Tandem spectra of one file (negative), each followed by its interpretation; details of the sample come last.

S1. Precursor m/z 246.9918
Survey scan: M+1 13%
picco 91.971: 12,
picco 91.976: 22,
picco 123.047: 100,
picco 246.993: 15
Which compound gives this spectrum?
Ion formula C8H7O7S-; adduct and structure open. This scan alone may not settle the call. RT = 6.1 min Energy setting: 53.

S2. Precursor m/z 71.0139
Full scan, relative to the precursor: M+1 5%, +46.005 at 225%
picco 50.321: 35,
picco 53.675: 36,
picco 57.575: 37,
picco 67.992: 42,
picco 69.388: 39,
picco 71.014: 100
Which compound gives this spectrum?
Best ion formula, uncertain: C3H3O2-. This ion alone may not settle the call. Much of the strong signal is not assigned to this ion. RT = 6.1 min Energy setting: 53.

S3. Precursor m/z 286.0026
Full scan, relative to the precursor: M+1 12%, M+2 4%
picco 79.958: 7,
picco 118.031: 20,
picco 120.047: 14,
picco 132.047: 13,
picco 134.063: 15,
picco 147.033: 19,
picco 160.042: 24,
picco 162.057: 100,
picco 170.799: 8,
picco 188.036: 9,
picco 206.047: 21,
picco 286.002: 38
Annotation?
Ion C10H8NO7S-, likely [M-H]- of C10H9NO7S; structure open. RT = 6.2 min Energy setting: 53.
Peaks: 132.047 C8H6NO- | 134.063 C8H8NO- | 147.033 C8H5NO2-• | 160.042 C9H6NO2- | 162.057 C9H8NO2- | 188.036 C10H6NO3- (loss of H2O4S) | 206.047 C10H8NO4- (loss of SO3) | 286.002 C10H8NO7S- (precursor)
Ranked candidates for C10H9NO7S [M-H]-: O=C(O)CC1C(=O)Nc2ccc(OS(=O)(=O)O)cc21 (in silico) 0.14 | none of these 0.86

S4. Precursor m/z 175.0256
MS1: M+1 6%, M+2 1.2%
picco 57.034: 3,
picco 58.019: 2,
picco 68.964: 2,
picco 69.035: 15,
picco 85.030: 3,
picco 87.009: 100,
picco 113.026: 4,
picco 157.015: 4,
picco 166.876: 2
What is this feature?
Possibly a dimer of the ion at 87.009. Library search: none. No formula scored well. RT = 6.2 min Energy setting: 53.

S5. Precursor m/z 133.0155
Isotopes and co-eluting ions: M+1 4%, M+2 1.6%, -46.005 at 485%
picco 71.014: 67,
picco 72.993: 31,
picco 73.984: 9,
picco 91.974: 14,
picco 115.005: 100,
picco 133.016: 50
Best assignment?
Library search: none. No formula scored well. Losses from the precursor: H2O to 115.005. RT = 6.2 min Energy setting: 53.

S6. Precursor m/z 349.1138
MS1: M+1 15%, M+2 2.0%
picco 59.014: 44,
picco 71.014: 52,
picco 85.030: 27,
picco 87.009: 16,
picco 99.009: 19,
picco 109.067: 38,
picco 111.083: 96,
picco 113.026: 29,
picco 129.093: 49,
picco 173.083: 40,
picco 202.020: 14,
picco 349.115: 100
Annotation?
Best ion formula, uncertain: C14H21O10-. RT = 6.2 min Energy setting: 53.
Peaks: 59.014 C2H3O2- | 71.014 C3H3O2- | 85.030 C4H5O2- | 87.009 C3H3O3- | 99.009 C4H3O3- | 113.026 C5H5O3- | 129.093 C7H13O2- | 173.083 C8H13O4- | 349.115 C14H21O10- (precursor)
Ranked candidates for C14H22O10 [M-H]-: O=C(O)CCCCCCC(=O)OC1OC(C(=O)O)C(O)C(O)C1O (in silico) 0.13 | none of these 0.87

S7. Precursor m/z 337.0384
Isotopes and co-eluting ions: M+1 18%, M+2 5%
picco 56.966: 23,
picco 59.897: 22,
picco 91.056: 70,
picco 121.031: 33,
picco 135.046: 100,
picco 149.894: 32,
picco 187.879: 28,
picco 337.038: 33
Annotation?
Ion C15H13O7S-, likely [M-H]- of C15H14O7S; structure open. This scan alone may not settle the call. RT = 6.2 min Energy setting: 53.
Peaks: 91.056 C7H7- | 135.046 C8H7O2- | 337.038 C15H13O7S- (precursor)

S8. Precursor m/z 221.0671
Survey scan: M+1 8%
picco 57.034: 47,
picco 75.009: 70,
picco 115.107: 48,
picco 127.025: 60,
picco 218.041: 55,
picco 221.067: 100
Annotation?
Best ion formula, uncertain: C8H13O7-. This scan alone may not settle the call. RT = 6.2 min Energy setting: 53.
Peaks: 57.034 C3H5O- | 75.009 C2H3O3- | 127.025 C2H7O6- (loss of C6H6O) | 221.067 C8H13O7- (precursor)

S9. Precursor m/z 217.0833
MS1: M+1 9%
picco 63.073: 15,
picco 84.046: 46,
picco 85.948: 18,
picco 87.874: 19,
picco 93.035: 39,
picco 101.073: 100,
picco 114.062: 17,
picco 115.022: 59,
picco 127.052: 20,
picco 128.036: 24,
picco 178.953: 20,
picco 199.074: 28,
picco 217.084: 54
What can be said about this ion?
Tentatively N-lactoylglutamine, CC(O)C(=O)NC(CCC(N)=O)C(=O)O (C8H14N2O5, [M-H]-). This scan alone may not settle the call. RT = 6.3 min Energy setting: 53.
Peaks: 84.046 C4H6NO- | 93.035 C6H5O- | 101.073 C4H9N2O- | 127.052 C5H7N2O2- (loss of C3H6O3) | 128.036 C5H6NO3- (loss of C3H7NO2) | 217.084 C8H13N2O5- (precursor)
Ranked candidates for C8H14N2O5 [M-H]-: N-lactoylglutamine, CC(O)C(=O)NC(CCC(N)=O)C(=O)O 0.62 | none of these 0.38

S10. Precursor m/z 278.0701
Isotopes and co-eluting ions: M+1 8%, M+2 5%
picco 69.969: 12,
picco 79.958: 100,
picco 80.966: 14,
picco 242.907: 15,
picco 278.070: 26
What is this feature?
Best ion formula, uncertain: C10H16NO6S-. RT = 6.3 min Energy setting: 53.
Peaks: 80.966 HO3S- | 278.070 C10H16NO6S- (precursor)
Ranked candidates for C10H17NO6S [M-H]-: O=S(=O)(O)CC(c1ccc[nH]1)C(CO)(CO)CO 0.34 | none of these 0.66

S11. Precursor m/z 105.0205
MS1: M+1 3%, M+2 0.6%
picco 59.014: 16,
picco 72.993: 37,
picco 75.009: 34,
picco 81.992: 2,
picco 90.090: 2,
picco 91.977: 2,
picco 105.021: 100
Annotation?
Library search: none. No formula scored well. RT = 6.4 min Energy setting: 53.

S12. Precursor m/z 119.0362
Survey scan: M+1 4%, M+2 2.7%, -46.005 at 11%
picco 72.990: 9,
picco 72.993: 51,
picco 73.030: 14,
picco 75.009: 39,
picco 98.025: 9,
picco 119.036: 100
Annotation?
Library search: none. No formula scored well. RT = 6.4 min Energy setting: 53.

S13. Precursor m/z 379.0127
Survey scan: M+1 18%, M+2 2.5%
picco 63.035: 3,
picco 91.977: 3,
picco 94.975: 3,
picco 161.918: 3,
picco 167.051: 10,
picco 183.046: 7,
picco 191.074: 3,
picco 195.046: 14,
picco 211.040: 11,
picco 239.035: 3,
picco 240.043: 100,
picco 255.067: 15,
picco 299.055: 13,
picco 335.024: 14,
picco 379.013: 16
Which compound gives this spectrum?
Ion C16H11O9S-, likely [M-H]- of C16H12O9S; structure open. RT = 6.4 min Energy setting: 53.
Peaks: 167.051 C12H7O- | 183.046 C12H7O2- | 195.046 C13H7O2- | 211.040 C13H7O3- | 240.043 C14H8O4-• | 255.067 C15H11O4- | 335.024 C15H11O7S- (loss of CO2) | 379.013 C16H11O9S- (precursor)

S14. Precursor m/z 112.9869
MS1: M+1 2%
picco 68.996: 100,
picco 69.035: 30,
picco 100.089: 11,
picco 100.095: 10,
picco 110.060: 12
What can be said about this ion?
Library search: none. No formula scored well. RT = 6.5 min Energy setting: 53.

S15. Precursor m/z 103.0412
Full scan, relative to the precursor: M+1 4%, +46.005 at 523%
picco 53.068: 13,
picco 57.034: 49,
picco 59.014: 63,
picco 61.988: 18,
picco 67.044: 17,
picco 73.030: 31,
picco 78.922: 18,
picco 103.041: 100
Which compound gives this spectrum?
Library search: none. No formula scored well. RT = 6.6 min Energy setting: 53.

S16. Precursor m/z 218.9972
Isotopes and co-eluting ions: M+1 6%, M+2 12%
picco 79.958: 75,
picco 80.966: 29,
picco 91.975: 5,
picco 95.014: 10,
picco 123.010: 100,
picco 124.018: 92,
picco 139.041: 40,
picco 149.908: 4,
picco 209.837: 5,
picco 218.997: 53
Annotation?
Ion C7H7O6S-, likely [M-H]- of C7H8O6S; structure open. RT = 6.6 min Energy setting: 53.
Peaks: 80.966 HO3S- | 95.014 C5H3O2- | 124.018 C6H4O3-• | 139.041 C7H7O3- (loss of SO3) | 218.997 C7H7O6S- (precursor)
Ranked candidates for C7H8O6S [M-H]-: (4-hydroxy-2-methoxyphenyl) hydrogen sulfate, COc1cc(O)ccc1OS(=O)(=O)O 0.14 | COc1cc(OS(=O)(=O)O)ccc1O (in silico) 0.09 | none of these 0.77

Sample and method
Species: Rattus norvegicus
Instrument: Thermo Q Exactive Orbitrap
Run details: dose: 15 mg/kg/day; time: 3 weeks treatment; treatment: fluoxetine; health: chronic social isolation (depression model); material: serum; group: Chronic social isolation
Dataset: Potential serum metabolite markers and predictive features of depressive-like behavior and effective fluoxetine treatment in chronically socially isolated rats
